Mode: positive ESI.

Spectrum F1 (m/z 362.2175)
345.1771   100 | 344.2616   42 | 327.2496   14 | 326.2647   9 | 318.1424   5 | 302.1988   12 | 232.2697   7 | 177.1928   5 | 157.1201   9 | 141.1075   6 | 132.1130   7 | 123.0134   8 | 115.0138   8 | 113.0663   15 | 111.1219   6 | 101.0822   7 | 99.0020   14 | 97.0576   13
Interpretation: Ion formula C17H32NO7+; adduct and structure open. This scan alone may not settle the call. Retention time: 21.5 min.

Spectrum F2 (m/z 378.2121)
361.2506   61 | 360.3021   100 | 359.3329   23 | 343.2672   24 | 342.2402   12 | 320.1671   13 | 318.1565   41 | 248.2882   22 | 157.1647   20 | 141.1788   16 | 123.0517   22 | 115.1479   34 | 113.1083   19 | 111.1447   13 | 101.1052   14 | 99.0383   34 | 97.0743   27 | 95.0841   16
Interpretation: Tentative composition C17H32NO8+. This scan alone may not settle the call. Retention time: 21.7 min.

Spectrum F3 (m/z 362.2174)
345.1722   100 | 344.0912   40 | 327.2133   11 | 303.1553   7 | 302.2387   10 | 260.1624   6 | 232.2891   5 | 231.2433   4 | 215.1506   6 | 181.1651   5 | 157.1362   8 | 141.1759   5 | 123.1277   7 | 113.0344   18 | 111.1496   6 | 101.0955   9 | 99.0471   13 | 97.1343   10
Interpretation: Ion formula C17H32NO7+; adduct and structure open. This scan alone may not settle the call. Retention time: 21.0 min.

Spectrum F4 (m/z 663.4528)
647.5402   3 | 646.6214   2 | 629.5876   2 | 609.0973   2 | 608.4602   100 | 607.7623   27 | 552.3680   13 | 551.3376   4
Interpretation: Ion formula C42H64O4P+; adduct and structure open. This scan alone may not settle the call. Some main peaks are unassigned, so the spectrum may be mixed. Retention time: 22.7 min.

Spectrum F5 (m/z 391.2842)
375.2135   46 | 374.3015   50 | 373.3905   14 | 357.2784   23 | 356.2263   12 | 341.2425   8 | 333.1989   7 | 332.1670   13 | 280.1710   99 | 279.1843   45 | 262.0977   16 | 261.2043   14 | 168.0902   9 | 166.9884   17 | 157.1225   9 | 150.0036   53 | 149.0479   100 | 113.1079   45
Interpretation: Tentative composition C24H39O4+. This scan alone may not settle the call. Some main peaks are unassigned, so the spectrum may be mixed. Retention time: 22.0 min.

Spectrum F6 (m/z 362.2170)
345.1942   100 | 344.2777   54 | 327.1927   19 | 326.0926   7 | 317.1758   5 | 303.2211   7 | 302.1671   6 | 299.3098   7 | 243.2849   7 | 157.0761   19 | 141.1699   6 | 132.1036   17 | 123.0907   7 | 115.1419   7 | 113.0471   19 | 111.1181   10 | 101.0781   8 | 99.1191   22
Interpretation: Ion formula C17H32NO7+; adduct and structure open. This scan alone may not settle the call. Retention time: 20.6 min.

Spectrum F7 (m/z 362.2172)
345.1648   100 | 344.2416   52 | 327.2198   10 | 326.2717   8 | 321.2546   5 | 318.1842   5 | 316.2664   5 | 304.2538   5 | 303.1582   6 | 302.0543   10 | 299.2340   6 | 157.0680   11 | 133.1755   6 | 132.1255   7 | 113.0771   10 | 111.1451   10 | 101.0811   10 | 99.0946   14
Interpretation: Ion formula C17H32NO7+; adduct and structure open. This scan alone may not settle the call. Retention time: 22.2 min.

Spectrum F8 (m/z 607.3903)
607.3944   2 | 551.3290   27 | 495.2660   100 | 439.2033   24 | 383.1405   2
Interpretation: C38H56O4P+; most likely C38H55O4P as [M+H]+. No structure assigned. Likely class: Organic phosphoric acids and derivatives. Retention time: 21.2 min.
Peak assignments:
607.3944: C38H56O4P+ precursor
551.3290: C34H48O4P+
495.2660: C30H40O4P+
439.2033: C26H32O4P+
Candidates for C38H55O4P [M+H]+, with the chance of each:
CC(C)(C)c1ccc(OP(=O)(Oc2ccc(C(C)(C)C)cc2C(C)(C)C)Oc2ccc(C(C)(C)C)cc2C(C)(C)C)cc1 (in silico) 16%
(2-tert-butylphenyl) bis(2,4-ditert-butylphenyl) phosphate, CC(C)(C)c1ccc(OP(=O)(Oc2ccccc2C(C)(C)C)Oc2ccc(C(C)(C)C)cc2C(C)(C)C)c(C(C)(C)C)c1 4%
something else 80%

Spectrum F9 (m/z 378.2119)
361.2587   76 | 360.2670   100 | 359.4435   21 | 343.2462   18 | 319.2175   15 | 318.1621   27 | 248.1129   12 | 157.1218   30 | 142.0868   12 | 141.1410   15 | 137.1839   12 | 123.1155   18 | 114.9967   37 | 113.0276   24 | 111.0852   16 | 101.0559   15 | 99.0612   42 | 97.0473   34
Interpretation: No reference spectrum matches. No confident formula. Fragments with one fitting formula: 157.1218 C9H17O2+. Retention time: 21.2 min.

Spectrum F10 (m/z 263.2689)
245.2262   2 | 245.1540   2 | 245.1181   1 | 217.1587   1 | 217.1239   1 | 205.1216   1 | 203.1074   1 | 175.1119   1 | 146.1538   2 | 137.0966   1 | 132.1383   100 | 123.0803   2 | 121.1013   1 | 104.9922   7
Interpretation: Tentative composition C14H35N2O2+. Retention time: 20.3 min.
Peak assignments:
132.1383: C7H18NO+

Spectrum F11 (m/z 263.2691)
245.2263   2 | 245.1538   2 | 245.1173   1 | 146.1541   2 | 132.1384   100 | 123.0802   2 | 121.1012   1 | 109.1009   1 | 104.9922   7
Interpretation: Tentative composition C14H35N2O2+. Retention time: 22.2 min.
Peak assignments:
132.1384: C7H18NO+

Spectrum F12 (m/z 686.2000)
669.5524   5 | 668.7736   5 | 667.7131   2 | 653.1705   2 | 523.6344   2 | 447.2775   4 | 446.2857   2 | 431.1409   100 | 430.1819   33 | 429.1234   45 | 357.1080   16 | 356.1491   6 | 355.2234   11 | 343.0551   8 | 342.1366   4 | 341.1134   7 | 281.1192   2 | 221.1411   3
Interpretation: Reads as siloxane background ion. This scan alone may not settle the call. Retention time: 21.9 min.

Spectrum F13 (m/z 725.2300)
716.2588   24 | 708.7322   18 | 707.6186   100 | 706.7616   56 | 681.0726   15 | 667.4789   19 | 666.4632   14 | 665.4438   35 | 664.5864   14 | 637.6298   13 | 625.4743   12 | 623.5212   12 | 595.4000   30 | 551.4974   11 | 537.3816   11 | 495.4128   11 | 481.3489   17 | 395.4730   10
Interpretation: Tentative composition C33H41O18+. This scan alone may not settle the call. Retention time: 21.8 min.

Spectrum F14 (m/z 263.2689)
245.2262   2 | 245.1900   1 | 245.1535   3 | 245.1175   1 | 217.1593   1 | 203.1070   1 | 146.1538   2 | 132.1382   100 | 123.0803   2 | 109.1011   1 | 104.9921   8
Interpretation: Tentative composition C14H35N2O2+. Retention time: 21.4 min.
Peak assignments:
132.1382: C7H18NO+

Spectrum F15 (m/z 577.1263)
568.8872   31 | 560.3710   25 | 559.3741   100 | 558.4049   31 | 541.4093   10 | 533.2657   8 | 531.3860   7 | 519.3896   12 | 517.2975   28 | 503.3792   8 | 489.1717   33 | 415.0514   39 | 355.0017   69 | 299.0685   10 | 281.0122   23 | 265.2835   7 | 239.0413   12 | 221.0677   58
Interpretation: Reads as siloxane background ion. This scan alone may not settle the call. Retention time: 20.5 min.

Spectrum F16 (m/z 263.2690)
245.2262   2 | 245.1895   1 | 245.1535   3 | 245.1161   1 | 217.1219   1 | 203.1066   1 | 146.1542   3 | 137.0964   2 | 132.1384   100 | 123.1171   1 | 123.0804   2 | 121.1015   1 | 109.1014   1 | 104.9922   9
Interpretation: Tentative composition C14H35N2O2+. Retention time: 20.9 min.
Peak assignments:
132.1384: C7H18NO+

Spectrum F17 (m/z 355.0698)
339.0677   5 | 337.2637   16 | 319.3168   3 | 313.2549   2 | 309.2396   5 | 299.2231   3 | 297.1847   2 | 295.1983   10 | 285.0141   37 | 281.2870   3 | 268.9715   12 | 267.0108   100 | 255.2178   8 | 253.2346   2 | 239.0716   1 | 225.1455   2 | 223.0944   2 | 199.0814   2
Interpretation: Reads as siloxane background ion. This scan alone may not settle the call. Retention time: 20.5 min.

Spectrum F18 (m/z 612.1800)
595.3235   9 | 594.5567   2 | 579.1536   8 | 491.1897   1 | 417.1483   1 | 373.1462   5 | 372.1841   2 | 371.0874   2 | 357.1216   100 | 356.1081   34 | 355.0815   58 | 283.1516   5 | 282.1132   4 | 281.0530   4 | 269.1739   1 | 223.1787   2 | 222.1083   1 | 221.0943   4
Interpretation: Reads as siloxane background ion. This scan alone may not settle the call. Retention time: 20.7 min.

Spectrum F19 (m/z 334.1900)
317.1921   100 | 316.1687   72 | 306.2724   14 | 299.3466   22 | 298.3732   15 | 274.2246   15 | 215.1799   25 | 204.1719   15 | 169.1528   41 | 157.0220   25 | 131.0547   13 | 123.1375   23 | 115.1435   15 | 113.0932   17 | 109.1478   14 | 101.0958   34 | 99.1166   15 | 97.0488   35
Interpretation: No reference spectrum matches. No confident formula. Fragments with one fitting formula: 101.0958 C6H13O+, 99.1166 C7H15+. Retention time: 20.7 min.

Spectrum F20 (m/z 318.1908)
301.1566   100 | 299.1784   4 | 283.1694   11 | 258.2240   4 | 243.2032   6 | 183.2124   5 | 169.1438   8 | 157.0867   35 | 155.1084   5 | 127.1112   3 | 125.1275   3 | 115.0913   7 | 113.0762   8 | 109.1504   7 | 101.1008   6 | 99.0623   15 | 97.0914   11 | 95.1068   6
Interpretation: Ion formula C15H28NO6+; adduct and structure open. This scan alone may not settle the call. Some main peaks are unassigned, so the spectrum may be mixed. Retention time: 20.8 min.

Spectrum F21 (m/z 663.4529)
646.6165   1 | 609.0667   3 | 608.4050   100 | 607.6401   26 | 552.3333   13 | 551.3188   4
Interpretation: Ion formula C42H64O4P+; adduct and structure open. This scan alone may not settle the call. Retention time: 21.5 min.

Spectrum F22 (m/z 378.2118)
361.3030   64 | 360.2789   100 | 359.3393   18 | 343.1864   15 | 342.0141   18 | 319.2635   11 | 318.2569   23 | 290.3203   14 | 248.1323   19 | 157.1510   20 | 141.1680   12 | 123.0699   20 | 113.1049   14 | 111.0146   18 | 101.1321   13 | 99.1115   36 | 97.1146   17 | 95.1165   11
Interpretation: Tentative composition C17H32NO8+. This scan alone may not settle the call. Retention time: 22.1 min.

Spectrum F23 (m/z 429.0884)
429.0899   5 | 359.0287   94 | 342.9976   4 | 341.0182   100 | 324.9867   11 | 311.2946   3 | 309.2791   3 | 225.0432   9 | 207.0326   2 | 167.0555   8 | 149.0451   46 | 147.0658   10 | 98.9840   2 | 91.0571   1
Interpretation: Reads as siloxane background ion. Retention time: 21.8 min.

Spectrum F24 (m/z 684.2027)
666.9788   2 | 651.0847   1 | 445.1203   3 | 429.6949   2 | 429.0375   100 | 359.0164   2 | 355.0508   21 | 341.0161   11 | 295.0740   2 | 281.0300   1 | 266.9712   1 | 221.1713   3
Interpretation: Reads as siloxane background ion. This scan alone may not settle the call. Retention time: 21.9 min.

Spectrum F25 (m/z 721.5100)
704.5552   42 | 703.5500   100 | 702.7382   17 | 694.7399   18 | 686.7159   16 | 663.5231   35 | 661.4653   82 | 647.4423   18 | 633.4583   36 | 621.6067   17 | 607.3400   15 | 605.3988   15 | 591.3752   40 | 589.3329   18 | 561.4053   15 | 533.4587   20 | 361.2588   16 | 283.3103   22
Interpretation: Tentative composition C38H73O12+. This scan alone may not settle the call. Retention time: 21.5 min.

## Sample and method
MS platform: LTQ Velos ETD
Study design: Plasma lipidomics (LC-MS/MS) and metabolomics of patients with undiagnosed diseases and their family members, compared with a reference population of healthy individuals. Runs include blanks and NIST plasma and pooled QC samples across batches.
Method: LC-MS/MS lipidomics, positive mode
Run type: blank
Data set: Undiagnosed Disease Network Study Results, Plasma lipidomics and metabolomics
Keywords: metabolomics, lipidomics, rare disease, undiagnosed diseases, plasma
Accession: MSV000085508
